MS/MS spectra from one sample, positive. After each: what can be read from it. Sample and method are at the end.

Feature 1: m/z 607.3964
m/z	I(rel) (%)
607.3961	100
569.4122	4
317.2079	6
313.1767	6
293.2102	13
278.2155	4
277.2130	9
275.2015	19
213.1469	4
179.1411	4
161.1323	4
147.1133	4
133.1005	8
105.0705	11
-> Low-mass fragments fit 161.1323 C12H17+, 133.1005 C10H13+, 105.0705 C8H9+. Formula: undetermined. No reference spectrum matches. Retention time: 512 s.

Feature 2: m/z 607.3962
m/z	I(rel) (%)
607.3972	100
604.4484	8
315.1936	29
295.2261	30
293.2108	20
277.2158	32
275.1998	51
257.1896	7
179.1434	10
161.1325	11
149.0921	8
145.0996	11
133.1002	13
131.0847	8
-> Low-mass fragments fit 161.1325 C12H17+, 131.0847 C10H11+. Formula: undetermined. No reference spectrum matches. Retention time: 508 s.

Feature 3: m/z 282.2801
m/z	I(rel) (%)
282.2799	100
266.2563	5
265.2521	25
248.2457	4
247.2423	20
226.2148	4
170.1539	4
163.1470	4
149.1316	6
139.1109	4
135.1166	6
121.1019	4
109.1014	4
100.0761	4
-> Tentatively the lipid FA 18:1 amide (C18H35NO, [M+H]+). Retention time: 476 s.
Peaks: m/z 100.0761 C5H10NO+ | m/z 109.1014 C8H13+ | m/z 121.1019 C9H13+ | m/z 135.1166 C10H15+ | m/z 139.1109 C9H15O+ | m/z 149.1316 C11H17+ | m/z 170.1539 C10H20NO+ | m/z 247.2423 C18H31+ | m/z 265.2521 C18H33O+ | m/z 282.2799 precursor

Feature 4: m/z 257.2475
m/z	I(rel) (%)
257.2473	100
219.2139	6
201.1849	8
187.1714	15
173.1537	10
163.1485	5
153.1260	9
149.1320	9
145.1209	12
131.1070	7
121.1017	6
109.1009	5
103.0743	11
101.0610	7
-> The ion is C16H33O2+. This scan alone may not settle the call. Retention time: 519 s.

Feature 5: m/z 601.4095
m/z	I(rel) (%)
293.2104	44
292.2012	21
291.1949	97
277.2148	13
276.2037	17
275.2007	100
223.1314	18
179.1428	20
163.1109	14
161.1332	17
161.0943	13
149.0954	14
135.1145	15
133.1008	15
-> Low-mass fragments fit 161.1332 C12H17+, 133.1008 C10H13+. Formula candidates: C34H58NaO7+ (95% of fragment height). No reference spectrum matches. Retention time: 502 s.

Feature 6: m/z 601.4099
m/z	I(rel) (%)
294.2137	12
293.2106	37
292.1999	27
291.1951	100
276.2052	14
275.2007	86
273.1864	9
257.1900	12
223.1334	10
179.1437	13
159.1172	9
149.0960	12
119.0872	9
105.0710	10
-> Low-mass fragments fit 159.1172 C12H15+. Formula: undetermined. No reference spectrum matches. Retention time: 509 s.

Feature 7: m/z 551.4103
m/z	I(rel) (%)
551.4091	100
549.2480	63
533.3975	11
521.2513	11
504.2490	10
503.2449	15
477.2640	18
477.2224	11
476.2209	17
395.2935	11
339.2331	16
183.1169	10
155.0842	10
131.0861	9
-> Neutral losses: H2O to 533.3975. Low-mass fragments fit 131.0861 C10H11+. Formula: undetermined. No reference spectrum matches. Retention time: 529 s.

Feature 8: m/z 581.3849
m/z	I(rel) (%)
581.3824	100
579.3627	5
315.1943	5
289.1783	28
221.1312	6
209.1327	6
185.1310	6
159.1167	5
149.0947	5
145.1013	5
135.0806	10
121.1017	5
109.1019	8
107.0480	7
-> Low-mass fragments fit 159.1167 C12H15+, 145.1013 C11H13+, 121.1017 C9H13+, 109.1019 C8H13+. Formula: undetermined. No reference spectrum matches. Retention time: 523 s.

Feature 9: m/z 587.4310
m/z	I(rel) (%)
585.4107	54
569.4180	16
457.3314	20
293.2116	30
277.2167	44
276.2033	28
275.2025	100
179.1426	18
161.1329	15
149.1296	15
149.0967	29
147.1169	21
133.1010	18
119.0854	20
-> Ion C36H59O6+, likely [M+H]+ of C36H58O6; structure open. Retention time: 530 s.
Peaks: m/z 119.0854 C9H11+ | m/z 133.1010 C10H13+ | m/z 147.1169 C11H15+ | m/z 149.0967 C10H13O+ | m/z 161.1329 C12H17+ | m/z 179.1426 C12H19O+ | m/z 277.2167 C18H29O2+ | m/z 293.2116 C18H29O3+ | m/z 457.3314 C29H45O4+ | m/z 569.4180 C36H57O5+

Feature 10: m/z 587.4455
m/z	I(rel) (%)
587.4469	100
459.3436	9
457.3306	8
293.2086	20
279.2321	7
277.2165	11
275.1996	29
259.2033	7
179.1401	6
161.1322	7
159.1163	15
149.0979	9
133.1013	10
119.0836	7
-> Tentative composition C40H59O3+. Retention time: 549 s.

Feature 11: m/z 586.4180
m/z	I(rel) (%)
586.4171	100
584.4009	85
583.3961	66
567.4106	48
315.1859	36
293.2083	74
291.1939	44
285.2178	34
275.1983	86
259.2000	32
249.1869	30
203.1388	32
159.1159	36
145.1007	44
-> Low-mass fragments fit 145.1007 C11H13+. Formula: undetermined. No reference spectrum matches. Retention time: 523 s.

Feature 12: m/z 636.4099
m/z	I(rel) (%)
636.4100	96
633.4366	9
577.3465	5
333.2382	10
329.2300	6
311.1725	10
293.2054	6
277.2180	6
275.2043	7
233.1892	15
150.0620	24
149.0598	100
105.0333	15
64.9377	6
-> Ion C35H58NO9+, likely [M+NH4]+ of C35H54O9; structure open. Retention time: 482 s.
Ranked candidates for C35H54O9 [M+NH4]+: CC(C)(C)CC(C)(C)c1ccc(OCCOCCOCCOCCOCCOCCOCCOC(=O)c2ccccc2)cc1 (in silico) 17% | CCCCCCCCc1ccc(OCCOCCOCCOCCOCCOCCOCCOC(=O)c2ccccc2)cc1 4% | not listed 79%
Peaks: m/z 105.0333 C7H5O+ | m/z 149.0598 C9H9O2+ | m/z 233.1892 C16H25O+ | m/z 311.1725 C16H25NO5+• | m/z 329.2300 C18H33O5+ | m/z 636.4100 precursor

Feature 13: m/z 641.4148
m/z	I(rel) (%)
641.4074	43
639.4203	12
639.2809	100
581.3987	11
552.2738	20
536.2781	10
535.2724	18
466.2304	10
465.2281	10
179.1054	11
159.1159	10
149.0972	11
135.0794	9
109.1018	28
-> Low-mass fragments fit 109.1018 C8H13+. Formula: undetermined. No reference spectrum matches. Retention time: 547 s.

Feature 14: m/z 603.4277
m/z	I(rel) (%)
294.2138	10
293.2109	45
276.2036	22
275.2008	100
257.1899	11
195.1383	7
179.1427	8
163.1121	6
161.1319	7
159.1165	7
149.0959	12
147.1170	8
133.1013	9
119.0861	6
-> Tentative composition C36H59O7+. Another ion of the same compound would help confirm this. Retention time: 487 s.
Peaks: m/z 119.0861 C9H11+ | m/z 133.1013 C10H13+ | m/z 147.1170 C11H15+ | m/z 149.0959 C10H13O+ | m/z 159.1165 C12H15+ | m/z 161.1319 C12H17+ | m/z 163.1121 C11H15O+ | m/z 179.1427 C12H19O+ | m/z 195.1383 C12H19O2+ | m/z 257.1899 C18H25O+ | m/z 275.2008 C18H27O2+ | m/z 293.2109 C18H29O3+

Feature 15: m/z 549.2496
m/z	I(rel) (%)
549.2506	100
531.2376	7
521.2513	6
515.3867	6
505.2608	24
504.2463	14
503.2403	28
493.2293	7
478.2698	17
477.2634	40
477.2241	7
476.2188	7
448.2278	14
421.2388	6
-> Ion C33H33N4O4+, likely [M+H]+ of C33H32N4O4; structure open. Retention time: 533 s.
Ranked candidates for C33H32N4O4 [M+H]+: C=Cc1c(C)c2cc3nc4c5c6nc(cc7[nH]c(cc1[nH]2)c(C)c7CC)C(C)=C6C(=O)OC5(O)C(=O)CCC4C3C 10% | C=CC1=C(C)c2cc3[nH]c(c4c5[nH]c(cc6nc(cc1n2)C(C)=C6CC)c(C)c5C(=O)OC4=O)C(CCC=O)C3C (in silico) 9% | not listed 81%
Peaks: m/z 448.2278 C31H30NO2+ | m/z 476.2188 C32H30NO3+ | m/z 477.2634 C31H33N4O+ | m/z 505.2608 C32H33N4O2+ | m/z 521.2513 C32H33N4O3+ | m/z 531.2376 C33H31N4O3+ | m/z 549.2506 precursor

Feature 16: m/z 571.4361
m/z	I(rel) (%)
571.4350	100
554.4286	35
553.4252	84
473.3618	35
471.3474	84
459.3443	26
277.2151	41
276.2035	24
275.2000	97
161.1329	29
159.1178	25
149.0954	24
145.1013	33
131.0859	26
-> Tentative composition C36H59O5+. Retention time: 549 s.
Peaks: m/z 131.0859 C10H11+ | m/z 145.1013 C11H13+ | m/z 149.0954 C10H13O+ | m/z 159.1178 C12H15+ | m/z 161.1329 C12H17+ | m/z 275.2000 C18H27O2+ | m/z 277.2151 C18H29O2+ | m/z 459.3443 C29H47O4+ | m/z 471.3474 C30H47O4+ | m/z 473.3618 C30H49O4+ | m/z 553.4252 C36H57O4+ | m/z 571.4350 precursor

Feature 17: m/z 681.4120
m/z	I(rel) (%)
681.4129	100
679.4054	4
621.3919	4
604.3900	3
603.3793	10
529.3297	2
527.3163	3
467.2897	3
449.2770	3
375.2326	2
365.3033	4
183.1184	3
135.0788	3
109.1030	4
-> Tentative composition C42H58NaO6+. The call may need more than this one scan. Retention time: 519 s.
Ranked candidates for C42H58O6 [M+Na]+: Fucoxanthin, CC(=O)OC1CC(C)(C)C(=C=CC(C)=CC=CC(C)=CC=CC=C(C)C=CC=C(C)C(=O)CC23OC2(C)CC(O)CC3(C)C)C(C)(O)C1 44% | CC(=O)OC1CC(C)(C)C(=CCC(C)=CC=CC(C)=CC=CC=C(C)C=CC=C(C)C(=O)CC23OC2(C)CC(O)C2CC23C)C(C)(O)C1 4% | CC(=O)OC1CC(C)(C)C(=CCC(C)=CC=CC(C)=CC=CC=C(C)C=CC=C(C)C(=O)CC23OC2(C)CC(O)CC32CC2)C(C)(O)C1 3% | not listed 49%
Peaks: m/z 135.0788 C7H12NaO+ | m/z 375.2326 C26H31O2+ | m/z 467.2897 C31H40NaO2+ | m/z 621.3919 C40H54NaO4+ | m/z 681.4129 precursor

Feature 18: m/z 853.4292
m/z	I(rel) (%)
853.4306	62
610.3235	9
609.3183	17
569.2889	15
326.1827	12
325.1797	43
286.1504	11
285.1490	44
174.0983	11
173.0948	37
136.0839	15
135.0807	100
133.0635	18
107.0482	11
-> Tentative composition C54H61O9+. Retention time: 497 s.
Ranked candidates for C54H60O9 [M+H]+: CC1(C)c2ccc(cc2)OCC(O)COc2ccc(cc2)C(C)(C)c2ccc(cc2)OCC(O)COc2ccc(cc2)C(C)(C)c2ccc(cc2)OCC(O)COc2ccc1cc2 21% | C=C(C)c1ccc(OCC(O)COc2ccc(C(C)(C)c3ccc(OCC(O)COc4ccc(C(C)(C)c5ccc(OCC(O)COc6ccccc6)cc5)cc4)cc3)cc2)cc1 (in silico) 5% | CC(C)(c1ccc(O)cc1)c1ccc(OCC(O)COc2ccc(C(C)(C)c3ccc(OCC(O)COc4ccc(C(C)(C)c5ccc(OCC6CO6)cc5)cc4)cc3)cc2)cc1 (in silico) 4% | not listed 70%
Peaks: m/z 107.0482 C7H7O+ | m/z 135.0807 C9H11O+ | m/z 173.0948 C12H13O+ | m/z 285.1490 C18H21O3+ | m/z 325.1797 C21H25O3+ | m/z 569.2889 C36H41O6+ | m/z 609.3183 C39H45O6+ | m/z 853.4306 precursor

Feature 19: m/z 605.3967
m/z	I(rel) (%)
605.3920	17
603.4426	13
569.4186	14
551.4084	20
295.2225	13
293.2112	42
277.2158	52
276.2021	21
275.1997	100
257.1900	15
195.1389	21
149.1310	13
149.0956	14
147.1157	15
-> Neutral losses: HCl to 569.4186. Formula: undetermined. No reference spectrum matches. Retention time: 505 s.

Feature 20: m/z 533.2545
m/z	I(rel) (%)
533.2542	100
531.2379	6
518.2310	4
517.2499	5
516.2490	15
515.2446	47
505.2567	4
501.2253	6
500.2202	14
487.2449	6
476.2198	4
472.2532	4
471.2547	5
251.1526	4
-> Tentative composition C33H33N4O3+. Retention time: 517 s.
Peaks: m/z 251.1526 C17H19N2+ | m/z 471.2547 C32H31N4+ | m/z 476.2198 C32H30NO3+ | m/z 500.2202 C32H28N4O2+• | m/z 505.2567 C32H33N4O2+ | m/z 515.2446 C33H31N4O2+ | m/z 533.2542 precursor

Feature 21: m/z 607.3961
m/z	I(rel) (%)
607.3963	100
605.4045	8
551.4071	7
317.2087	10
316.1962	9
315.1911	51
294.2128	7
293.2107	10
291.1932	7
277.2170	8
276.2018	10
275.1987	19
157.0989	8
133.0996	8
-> Formula candidates: C29H61NaO9P+ (87% of fragment height). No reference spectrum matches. Retention time: 546 s.

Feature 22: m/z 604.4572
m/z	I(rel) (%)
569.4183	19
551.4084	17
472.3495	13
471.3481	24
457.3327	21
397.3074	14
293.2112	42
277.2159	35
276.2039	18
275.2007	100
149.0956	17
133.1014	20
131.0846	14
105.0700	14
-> Ion C36H62NO6+, likely [M+NH4]+ of C36H58O6; structure open. Retention time: 530 s.
Peaks: m/z 105.0700 C8H9+ | m/z 131.0846 C10H11+ | m/z 133.1014 C10H13+ | m/z 149.0956 C10H13O+ | m/z 275.2007 C18H27O2+ | m/z 277.2159 C18H29O2+ | m/z 293.2112 C18H29O3+ | m/z 397.3074 C27H41O2+ | m/z 457.3327 C29H45O4+ | m/z 471.3481 C30H47O4+ | m/z 551.4084 C36H55O4+ | m/z 569.4183 C36H57O5+

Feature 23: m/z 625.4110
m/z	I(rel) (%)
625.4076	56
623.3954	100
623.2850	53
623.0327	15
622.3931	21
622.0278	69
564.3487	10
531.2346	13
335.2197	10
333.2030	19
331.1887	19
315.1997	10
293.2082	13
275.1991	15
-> Tentative composition C38H57O7+. Retention time: 518 s.

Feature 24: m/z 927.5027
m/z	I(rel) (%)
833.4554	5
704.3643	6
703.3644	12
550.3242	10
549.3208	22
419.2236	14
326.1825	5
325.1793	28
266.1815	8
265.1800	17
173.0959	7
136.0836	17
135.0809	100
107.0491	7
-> Tentative composition C54H67N6O8+. Retention time: 515 s.
Peaks: m/z 107.0491 C7H7O+ | m/z 135.0809 C9H11O+ | m/z 173.0959 C12H13O+ | m/z 265.1800 C16H25O3+ | m/z 266.1815 C9H24N5O4+ | m/z 325.1793 C21H25O3+ | m/z 833.4554 C48H61N6O7+

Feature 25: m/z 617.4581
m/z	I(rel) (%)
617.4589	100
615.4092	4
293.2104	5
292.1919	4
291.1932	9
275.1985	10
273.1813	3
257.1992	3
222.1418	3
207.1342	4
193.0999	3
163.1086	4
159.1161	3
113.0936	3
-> Low-mass fragments fit 159.1161 C12H15+. Formula: undetermined. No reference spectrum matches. Retention time: 512 s.

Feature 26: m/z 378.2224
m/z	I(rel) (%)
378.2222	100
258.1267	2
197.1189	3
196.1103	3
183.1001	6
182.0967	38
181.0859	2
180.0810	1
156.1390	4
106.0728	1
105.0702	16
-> Tentatively 4-(1-phenylethyl)-N-[4-(1-phenylethyl)phenyl]aniline, CC(c1ccccc1)c1ccc(Nc2ccc(C(C)c3ccccc3)cc2)cc1 (C28H27N, [M+H]+). Class: Benzene and substituted derivatives. Retention time: 510 s.
Ranked candidates for C28H27N [M+H]+: 4-(1-phenylethyl)-N-[4-(1-phenylethyl)phenyl]aniline, CC(c1ccccc1)c1ccc(Nc2ccc(C(C)c3ccccc3)cc2)cc1 68% | not listed 32%
Peaks: m/z 105.0702 C8H9+ | m/z 182.0967 C13H12N+ | m/z 258.1267 C19H16N+ | m/z 378.2222 precursor

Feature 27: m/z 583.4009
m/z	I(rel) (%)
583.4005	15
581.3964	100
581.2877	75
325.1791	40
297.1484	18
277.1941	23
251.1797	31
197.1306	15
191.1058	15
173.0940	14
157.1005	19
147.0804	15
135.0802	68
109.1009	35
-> Low-mass fragments fit 157.1005 C12H13+, 109.1009 C8H13+. Formula: undetermined. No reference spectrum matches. Retention time: 526 s.

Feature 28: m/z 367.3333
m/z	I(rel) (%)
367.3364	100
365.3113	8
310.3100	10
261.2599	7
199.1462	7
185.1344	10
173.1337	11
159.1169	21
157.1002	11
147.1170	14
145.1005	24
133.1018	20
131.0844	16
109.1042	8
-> The ion is C27H43+. This scan alone may not settle the call. Retention time: 548 s.

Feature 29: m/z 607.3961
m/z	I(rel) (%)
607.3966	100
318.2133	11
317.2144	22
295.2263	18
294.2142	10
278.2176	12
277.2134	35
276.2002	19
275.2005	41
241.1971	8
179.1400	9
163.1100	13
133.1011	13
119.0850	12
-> Low-mass fragments fit 133.1011 C10H13+, 119.0850 C9H11+. Formula: undetermined. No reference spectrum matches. Retention time: 513 s.

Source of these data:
Source: Cyanobacteria
Instrument: maXis
Project: Cyanobacteria Plate 32 33 34
Accession: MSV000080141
